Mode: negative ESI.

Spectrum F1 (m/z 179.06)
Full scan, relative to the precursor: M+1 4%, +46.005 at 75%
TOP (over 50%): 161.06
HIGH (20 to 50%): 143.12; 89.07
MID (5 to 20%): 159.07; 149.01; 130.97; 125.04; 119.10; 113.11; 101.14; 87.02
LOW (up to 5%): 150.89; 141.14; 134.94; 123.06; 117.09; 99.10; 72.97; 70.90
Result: Tentative composition C6H11O6-. This scan alone may not settle the call. Retention time: 2397 s. CE 35.

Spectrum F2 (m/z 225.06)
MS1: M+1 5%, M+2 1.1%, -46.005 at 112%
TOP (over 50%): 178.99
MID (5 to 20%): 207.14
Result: Tentative composition C7H13O8-. Another ion of the same compound would help confirm this. Retention time: 2388 s. CE 35.

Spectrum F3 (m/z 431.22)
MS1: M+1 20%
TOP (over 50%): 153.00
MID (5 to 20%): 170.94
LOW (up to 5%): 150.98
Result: Tentative composition C21H36O7P-. Retention time: 2809 s. CE 35.

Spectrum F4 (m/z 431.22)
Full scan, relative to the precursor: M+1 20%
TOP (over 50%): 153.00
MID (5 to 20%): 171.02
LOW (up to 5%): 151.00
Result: A weak lead: LPA 18:3, C21H37O7P, [M-H]-. Confidence 0.62. Retention time: 2789 s. CE 35.

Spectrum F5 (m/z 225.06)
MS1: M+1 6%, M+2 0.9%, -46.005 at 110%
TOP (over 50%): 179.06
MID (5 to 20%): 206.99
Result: Tentative composition C7H13O8-. Retention time: 2349 s. CE 35.

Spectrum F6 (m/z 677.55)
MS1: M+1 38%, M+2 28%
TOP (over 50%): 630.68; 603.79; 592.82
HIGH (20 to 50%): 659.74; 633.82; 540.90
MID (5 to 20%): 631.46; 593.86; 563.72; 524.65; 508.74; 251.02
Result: Reads as inorganic or metal-containing ion. Confidence 0.65. Retention time: 3414 s. CE 35.

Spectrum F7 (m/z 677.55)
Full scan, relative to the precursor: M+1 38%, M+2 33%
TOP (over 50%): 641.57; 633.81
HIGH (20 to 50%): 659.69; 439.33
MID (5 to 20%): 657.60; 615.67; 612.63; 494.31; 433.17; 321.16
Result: Reads as inorganic or metal-containing ion. Confidence 0.65. Retention time: 3156 s. CE 35.

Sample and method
Listed for the study as a whole: Jatropha curcas, blank sample
Acquired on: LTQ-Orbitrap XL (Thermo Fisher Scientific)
Sample: dev stage: stage 4; isolate: KDRI2022_SE15_JC0004; organism: Jatropha curcas; tissue: fruit
Data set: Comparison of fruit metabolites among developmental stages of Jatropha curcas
